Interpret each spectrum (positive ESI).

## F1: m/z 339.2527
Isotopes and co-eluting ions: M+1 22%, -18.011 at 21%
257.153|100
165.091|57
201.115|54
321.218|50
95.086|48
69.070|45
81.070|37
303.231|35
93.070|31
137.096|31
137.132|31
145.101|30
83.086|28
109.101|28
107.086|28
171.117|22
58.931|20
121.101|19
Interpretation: Best ion formula, uncertain: C20H35O4+. (p = 0.76). RT = 803 s Collision energy 30.
Peak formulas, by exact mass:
303.231 C20H31O2+
171.117 C13H15+
165.091 C10H13O2+
145.101 C11H13+
137.132 C10H17+
137.096 C9H13O+
121.101 C9H13+
109.101 C8H13+
107.086 C8H11+
95.086 C7H11+
93.070 C7H9+
83.086 C6H11+
81.070 C6H9+
69.070 C5H9+

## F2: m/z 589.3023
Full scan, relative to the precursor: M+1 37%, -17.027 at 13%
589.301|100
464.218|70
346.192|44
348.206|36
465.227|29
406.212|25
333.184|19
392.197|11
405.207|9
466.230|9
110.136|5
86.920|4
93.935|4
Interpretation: C33H41N4O6+; most likely C33H40N4O6 as [M+H]+. No structure assigned. Likely class: Tetrapyrroles and derivatives. (p = 0.83). RT = 805 s Collision energy 30.
Structure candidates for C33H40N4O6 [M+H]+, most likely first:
CC=C1C(=CC2=NC(=Cc3[nH]c(CC4NC(=O)C(CC)=C4C)c(C)c3CCC(=O)O)C(CCC(=O)O)=C2C)NC(=O)C1C (in silico) 10%
other 90%
Peak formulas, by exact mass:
589.301 C33H41N4O6+ precursor
465.227 C28H33O6+
464.218 C26H30N3O5+
406.212 C24H28N3O3+
405.207 C26H29O4+
392.197 C23H26N3O3+
348.206 C22H26N3O+
346.192 C22H24N3O+
333.184 C23H25O2+

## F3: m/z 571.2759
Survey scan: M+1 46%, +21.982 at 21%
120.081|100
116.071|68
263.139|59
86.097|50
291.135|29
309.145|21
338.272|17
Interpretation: Formula candidates: C29H39N4O8+ (100% of fragment height). By mass alone: 120.081 C8H10N+, 116.071 C5H10NO2+, 86.097 C5H12N+. Commonly read as 120.081 (phenylalanine immonium), 86.097 (leucine or isoleucine immonium), though other structures fit. RT = 806 s Collision energy 30.

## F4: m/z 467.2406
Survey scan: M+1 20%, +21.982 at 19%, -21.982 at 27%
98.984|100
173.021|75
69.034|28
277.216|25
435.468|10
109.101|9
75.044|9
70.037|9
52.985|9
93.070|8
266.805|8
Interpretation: Tentatively the lipid LPG 15:2 (C21H39O9P, [M+H]+). (p = 0.60). RT = 808 s Collision energy 30.
Peak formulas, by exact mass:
277.216 C18H29O2+
173.021 C3H10O6P+
109.101 C8H13+
98.984 H4O4P+
93.070 C7H9+
75.044 C3H7O2+
69.034 C4H5O+

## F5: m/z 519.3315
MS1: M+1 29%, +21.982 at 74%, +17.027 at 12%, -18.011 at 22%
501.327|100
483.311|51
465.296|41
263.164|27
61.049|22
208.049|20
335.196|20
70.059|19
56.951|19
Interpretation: [M+H]+ of C30H46O7, probably Ganoderic Acid C2, CC(CC(=O)CC(C)C1CC(O)C2(C)C3=C(C(=O)CC12C)C1(C)CCC(O)C(C)(C)C1CC3O)C(=O)O. RT = 808 s Collision energy 30.

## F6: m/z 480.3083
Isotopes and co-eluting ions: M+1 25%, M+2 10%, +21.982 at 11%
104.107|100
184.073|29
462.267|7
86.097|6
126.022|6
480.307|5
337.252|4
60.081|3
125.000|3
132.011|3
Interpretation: Tentatively the lipid LPC 15:1 (C23H46NO7P, [M+H]+). (p = 0.55). RT = 810 s Collision energy 30.
Peak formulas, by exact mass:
480.307 C23H47NO7P+ precursor
184.073 C5H15NO4P+
104.107 C5H14NO+
86.097 C5H12N+

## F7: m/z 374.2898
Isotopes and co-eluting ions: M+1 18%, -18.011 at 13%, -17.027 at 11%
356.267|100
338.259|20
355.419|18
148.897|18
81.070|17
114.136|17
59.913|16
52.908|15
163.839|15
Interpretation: The ion is C20H40NO5+. Another ion of the same compound would help confirm this. Some main peaks are unassigned, so the spectrum may be mixed. RT = 810 s Collision energy 30.

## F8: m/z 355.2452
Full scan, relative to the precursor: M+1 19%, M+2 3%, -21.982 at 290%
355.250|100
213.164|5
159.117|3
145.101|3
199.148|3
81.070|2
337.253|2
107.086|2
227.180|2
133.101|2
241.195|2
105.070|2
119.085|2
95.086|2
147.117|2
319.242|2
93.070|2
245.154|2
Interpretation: By mass alone: 159.117 C12H15+, 147.117 C11H15+, 145.101 C11H13+, 133.101 C10H13+, 119.085 C9H11+, 107.086 C8H11+, 105.070 C8H9+, 95.086 C7H11+, 93.070 C7H9+, 81.070 C6H9+. RT = 815 s Collision energy 30.

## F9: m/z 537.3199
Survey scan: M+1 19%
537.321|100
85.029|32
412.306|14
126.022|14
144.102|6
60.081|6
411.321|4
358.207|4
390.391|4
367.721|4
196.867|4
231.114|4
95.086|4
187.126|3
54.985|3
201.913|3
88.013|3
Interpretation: C25H49N2O8S+; most likely C25H48N2O8S as [M+H]+. No structure assigned. Likely class: Fatty Acyls. A better scan would help confirm this. (p = 0.92). RT = 816 s Collision energy 30.
Structure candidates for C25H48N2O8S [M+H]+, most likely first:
C[N+](C)(C)CC(CC(=O)[O-])OC(=O)CCCCCCCCCCCCCCC(=O)NCCS(=O)(=O)O (in silico) 19%
other 81%
Peak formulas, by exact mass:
537.321 C25H49N2O8S+ precursor
412.306 C23H42NO5+
411.321 C23H43N2O4+
231.114 C13H15N2O2+
187.126 C9H19N2S+
144.102 C7H14NO2+
126.022 C2H8NO3S+
95.086 C7H11+
85.029 C4H5O2+
60.081 C3H10N+

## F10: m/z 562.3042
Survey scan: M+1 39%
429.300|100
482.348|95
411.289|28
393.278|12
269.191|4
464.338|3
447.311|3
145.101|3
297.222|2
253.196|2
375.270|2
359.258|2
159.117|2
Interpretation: Best ion formula, uncertain: C27H48NO9S+. RT = 817 s Collision energy 30.

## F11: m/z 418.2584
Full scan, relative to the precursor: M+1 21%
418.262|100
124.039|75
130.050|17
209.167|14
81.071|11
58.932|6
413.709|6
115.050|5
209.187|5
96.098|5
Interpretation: Formula candidates: C24H36NO5+ (40% of fragment height). By mass alone: 130.050 C5H8NO3+, 124.039 C6H6NO2+. RT = 819 s Collision energy 30.

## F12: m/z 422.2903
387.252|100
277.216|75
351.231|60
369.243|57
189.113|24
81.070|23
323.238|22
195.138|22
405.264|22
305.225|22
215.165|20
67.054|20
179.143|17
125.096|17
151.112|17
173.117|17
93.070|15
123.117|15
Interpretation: C24H40NO5+; most likely C24H36O5 as [M+NH4]+. No structure assigned. Likely class: Steroids and steroid derivatives. (p = 0.92) The spectrum may be mixed. RT = 819 s Collision energy 30.
Structure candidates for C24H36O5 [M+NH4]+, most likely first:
3a-7,12-diketo-cholanic-acid, CC(CCC(=O)O)C1CCC2C3C(=O)CC4CC(O)CCC4(C)C3CC(=O)C12C 8%
3alpha,11-Dihydroxy-12-oxo-5beta-chol-9(11)-en-24-oic Acid, CC(CCC(=O)O)C1CCC2C3CCC4CC(O)CCC4(C)C3=C(O)C(=O)C12C 4%
other 88%
Peak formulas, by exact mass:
405.264 C24H37O5+
369.243 C24H33O3+
351.231 C24H31O2+
323.238 C23H31O+
277.216 C18H29O2+
215.165 C12H23O3+
195.138 C12H19O2+
189.113 C9H17O4+
179.143 C12H19O+
173.117 C9H17O3+
151.112 C10H15O+
125.096 C8H13O+
123.117 C9H15+
93.070 C7H9+
81.070 C6H9+
67.054 C5H7+

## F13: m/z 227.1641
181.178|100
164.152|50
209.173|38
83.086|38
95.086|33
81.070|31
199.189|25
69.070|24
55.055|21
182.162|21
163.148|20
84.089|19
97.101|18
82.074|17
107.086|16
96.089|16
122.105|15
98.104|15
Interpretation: C13H23O3+; most likely C13H22O3 as [M+H]+. No structure assigned. The spectrum may be mixed. RT = 819 s Collision energy 30.

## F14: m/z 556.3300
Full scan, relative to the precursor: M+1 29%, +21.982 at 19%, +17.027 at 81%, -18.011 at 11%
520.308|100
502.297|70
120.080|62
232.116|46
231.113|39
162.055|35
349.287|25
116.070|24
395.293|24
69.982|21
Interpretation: C29H50NO7S+; most likely C29H49NO7S as [M+H]+. No structure assigned. Likely class: Steroids and steroid derivatives. (p = 0.82). RT = 821 s Collision energy 30.
Peak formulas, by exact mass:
520.308 C29H46NO5S+
502.297 C26H46O7S+•
232.116 C14H18NS+
162.055 C9H8NO2+
120.080 C8H10N+
116.070 C5H10NO2+

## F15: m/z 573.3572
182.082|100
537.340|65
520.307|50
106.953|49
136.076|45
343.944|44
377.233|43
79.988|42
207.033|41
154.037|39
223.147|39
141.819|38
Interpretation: C29H53N2O7S+; most likely C29H49NO7S as [M+NH4]+. No structure assigned. Likely class: Steroids and steroid derivatives. A better scan would help confirm this. (p = 0.90). RT = 822 s Collision energy 30.
Peak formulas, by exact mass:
377.233 C22H33O5+
223.147 C9H23N2O2S+
207.033 C7H11O5S+
182.082 C9H12NO3+
154.037 C6H6N2O3+•
136.076 C8H10NO+
79.988 C4O2+•

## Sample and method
Acquired on: Thermo Q Exactive Orbitrap
Study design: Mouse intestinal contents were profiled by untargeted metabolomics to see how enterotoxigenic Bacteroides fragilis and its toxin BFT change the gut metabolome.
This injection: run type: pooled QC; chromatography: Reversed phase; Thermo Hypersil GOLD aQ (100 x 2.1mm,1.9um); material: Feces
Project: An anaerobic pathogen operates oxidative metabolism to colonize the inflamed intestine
